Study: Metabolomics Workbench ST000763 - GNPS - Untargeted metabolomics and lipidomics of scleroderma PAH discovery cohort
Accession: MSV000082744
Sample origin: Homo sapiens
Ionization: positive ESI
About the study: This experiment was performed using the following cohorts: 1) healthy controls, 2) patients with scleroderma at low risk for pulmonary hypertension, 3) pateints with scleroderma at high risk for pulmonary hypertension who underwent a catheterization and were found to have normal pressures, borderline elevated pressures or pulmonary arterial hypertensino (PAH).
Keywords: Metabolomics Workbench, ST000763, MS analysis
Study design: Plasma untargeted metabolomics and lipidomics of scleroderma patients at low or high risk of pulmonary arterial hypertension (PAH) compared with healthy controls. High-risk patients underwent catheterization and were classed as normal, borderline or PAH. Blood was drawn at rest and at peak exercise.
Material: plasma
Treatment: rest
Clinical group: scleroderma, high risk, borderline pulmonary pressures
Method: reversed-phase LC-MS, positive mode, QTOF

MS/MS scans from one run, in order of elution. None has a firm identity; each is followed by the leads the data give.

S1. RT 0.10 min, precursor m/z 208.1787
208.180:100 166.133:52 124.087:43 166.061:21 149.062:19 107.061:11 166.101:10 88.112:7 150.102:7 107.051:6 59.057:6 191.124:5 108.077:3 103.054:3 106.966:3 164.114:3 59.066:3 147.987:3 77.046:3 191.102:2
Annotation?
Precursor loses C3H6 to 166.133. By mass alone: 88.112 C5H14N+. Formula: undetermined. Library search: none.

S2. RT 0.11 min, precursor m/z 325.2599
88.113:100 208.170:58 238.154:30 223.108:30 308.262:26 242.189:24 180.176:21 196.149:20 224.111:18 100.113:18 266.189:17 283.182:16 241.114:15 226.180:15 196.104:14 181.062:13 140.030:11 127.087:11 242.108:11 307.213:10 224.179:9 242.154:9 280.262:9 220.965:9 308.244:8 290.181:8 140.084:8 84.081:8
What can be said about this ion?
By mass alone: 100.113 C6H14N+, 88.113 C5H14N+, 84.081 C5H10N+. Tentative formulas, best first: C17H33N4O2+, score 0.09. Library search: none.

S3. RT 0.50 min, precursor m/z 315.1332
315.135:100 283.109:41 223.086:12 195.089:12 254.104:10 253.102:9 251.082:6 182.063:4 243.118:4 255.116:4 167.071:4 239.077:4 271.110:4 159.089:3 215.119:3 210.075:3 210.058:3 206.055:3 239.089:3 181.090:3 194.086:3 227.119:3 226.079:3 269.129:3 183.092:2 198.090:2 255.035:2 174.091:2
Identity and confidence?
Precursor loses CH4O to 283.109. Peaks explained: 283.109 C16H15N2O3+, 251.082 C15H11N2O2+, 223.086 C14H11N2O+, 167.071 C9H11O3+. Ion C17H19N2O4+, likely [M+H]+ of C17H18N2O4; structure open. (p = 0.83).
Structure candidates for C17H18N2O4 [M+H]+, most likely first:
- COC(=O)c1cc(Cc2ccc(N)c(C(=O)OC)c2)ccc1N: 13%
- COC(=O)c1c(C)nc(C)c(C(=O)OC)c1-c1cccc(N)c1: 11%
- COC(=O)c1c(C)nc(C)c(C(=O)OC)c1-c1ccc(N)cc1: 6%
- COC(=O)c1c(C(=O)OC)c(-c2cccc(N)c2)n2c1CCC2: 4%
- something else: 66%

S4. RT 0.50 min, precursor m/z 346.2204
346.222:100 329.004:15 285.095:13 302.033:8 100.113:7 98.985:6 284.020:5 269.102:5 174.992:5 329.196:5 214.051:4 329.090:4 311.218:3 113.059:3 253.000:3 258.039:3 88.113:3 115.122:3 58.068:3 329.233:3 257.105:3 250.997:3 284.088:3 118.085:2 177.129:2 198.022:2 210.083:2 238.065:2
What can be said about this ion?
Precursor loses NH3 to 329.196. By mass alone: 115.122 C6H15N2+, 100.113 C6H14N+. Formula: undetermined. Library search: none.

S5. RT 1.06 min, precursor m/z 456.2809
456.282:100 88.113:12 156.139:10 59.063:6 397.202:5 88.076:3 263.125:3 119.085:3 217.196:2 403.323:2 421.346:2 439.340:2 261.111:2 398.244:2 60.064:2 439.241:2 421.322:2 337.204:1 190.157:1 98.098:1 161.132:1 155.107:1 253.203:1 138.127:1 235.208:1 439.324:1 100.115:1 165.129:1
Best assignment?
By mass alone: 161.132 C12H17+, 119.085 C9H11+, 88.113 C5H14N+, 88.076 C4H10NO+. Formula: undetermined. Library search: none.

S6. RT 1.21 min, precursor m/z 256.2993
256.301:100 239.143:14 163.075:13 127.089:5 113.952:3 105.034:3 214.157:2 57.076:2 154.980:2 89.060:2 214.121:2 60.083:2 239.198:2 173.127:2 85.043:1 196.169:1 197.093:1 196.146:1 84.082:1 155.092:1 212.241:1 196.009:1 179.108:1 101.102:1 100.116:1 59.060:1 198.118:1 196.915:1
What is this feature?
Ion formula C17H38N+; adduct and structure open. This scan alone may not settle the call.

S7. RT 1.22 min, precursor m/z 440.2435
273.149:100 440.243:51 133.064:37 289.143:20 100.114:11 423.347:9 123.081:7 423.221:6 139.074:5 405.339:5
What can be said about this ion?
Ion C26H34NO5+, likely [M+NH4]+ of C26H30O5; structure open. (p = 0.79)

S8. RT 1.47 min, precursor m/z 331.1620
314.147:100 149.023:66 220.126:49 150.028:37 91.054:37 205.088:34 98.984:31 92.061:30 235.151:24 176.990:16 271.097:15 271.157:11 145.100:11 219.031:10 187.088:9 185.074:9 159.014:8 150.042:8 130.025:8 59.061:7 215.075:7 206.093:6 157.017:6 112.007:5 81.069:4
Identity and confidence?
By mass alone: 91.054 C7H7+, 59.061 C2H7N2+. Formula: undetermined. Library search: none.

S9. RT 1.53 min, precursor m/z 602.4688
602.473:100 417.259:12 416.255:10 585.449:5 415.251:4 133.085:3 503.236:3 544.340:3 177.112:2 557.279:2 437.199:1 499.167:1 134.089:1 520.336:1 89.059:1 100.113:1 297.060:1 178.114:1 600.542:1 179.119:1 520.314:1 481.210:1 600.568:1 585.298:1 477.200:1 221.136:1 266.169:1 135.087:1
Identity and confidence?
By mass alone: 100.113 C6H14N+, 89.059 C4H9O2+. Formula: undetermined. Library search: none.

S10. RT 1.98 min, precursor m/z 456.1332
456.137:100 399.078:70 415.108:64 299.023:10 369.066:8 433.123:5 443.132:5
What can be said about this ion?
Formula: undetermined. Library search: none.

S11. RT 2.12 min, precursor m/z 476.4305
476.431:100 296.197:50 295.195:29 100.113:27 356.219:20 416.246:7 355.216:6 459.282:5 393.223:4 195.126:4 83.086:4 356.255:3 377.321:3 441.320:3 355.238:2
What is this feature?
Best ion formula, uncertain: C27H58NO5+. The call may need more than this one scan.

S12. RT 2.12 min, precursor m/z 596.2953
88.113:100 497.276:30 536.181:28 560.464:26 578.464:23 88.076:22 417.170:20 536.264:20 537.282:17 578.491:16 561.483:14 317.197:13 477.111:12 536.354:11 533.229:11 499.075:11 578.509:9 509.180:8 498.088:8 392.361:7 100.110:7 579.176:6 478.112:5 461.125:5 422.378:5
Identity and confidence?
By mass alone: 88.113 C5H14N+, 88.076 C4H10NO+. Formula: undetermined. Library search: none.

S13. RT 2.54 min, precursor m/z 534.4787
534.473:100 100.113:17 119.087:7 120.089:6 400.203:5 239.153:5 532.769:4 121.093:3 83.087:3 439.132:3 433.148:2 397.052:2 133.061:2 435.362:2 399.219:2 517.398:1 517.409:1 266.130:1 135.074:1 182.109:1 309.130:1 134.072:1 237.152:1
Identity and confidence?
By mass alone: 119.087 C9H11+, 83.087 C6H11+. Formula: undetermined. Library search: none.

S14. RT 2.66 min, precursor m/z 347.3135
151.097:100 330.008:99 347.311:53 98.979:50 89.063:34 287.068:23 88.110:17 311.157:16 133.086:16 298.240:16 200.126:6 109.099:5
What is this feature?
[M+H]+ of C20H42O4; a weak lead is 2-[2-(2-tetradecoxyethoxy)ethoxy]ethanol, CCCCCCCCCCCCCCOCCOCCOCCO or something close to it.

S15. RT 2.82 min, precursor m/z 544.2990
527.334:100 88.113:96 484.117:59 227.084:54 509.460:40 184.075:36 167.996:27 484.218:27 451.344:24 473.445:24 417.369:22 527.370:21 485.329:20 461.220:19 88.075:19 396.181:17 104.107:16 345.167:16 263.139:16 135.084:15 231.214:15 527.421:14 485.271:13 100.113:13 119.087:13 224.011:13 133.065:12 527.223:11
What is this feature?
By mass alone: 104.107 C5H14NO+, 100.113 C6H14N+, 88.113 C5H14N+. Formula: undetermined. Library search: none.

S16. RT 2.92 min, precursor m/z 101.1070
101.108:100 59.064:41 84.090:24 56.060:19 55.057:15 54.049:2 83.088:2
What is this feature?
Best ion formula, uncertain: C5H13N2+. Possibly formed in the source.

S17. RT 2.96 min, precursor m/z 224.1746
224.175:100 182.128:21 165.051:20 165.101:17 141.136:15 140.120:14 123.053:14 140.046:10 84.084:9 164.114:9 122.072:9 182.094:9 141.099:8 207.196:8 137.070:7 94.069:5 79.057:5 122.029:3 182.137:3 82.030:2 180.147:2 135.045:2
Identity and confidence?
Precursor loses C3H6 to 182.128, C3H9N to 165.101. Formula: undetermined. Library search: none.

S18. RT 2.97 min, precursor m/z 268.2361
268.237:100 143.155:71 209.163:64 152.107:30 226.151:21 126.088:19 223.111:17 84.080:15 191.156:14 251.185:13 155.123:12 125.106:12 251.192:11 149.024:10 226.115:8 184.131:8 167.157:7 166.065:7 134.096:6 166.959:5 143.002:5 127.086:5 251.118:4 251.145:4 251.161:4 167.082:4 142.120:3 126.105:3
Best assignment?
Precursor loses C3H9N to 209.163. By mass alone: 143.155 C8H19N2+, 84.080 C5H10N+. Formula: undetermined. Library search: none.

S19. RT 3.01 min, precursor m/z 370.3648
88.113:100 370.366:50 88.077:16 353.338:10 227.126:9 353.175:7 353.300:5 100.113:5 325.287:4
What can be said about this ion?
Best ion formula, uncertain: C23H48NO2+. This scan alone may not settle the call. (p = 0.80)
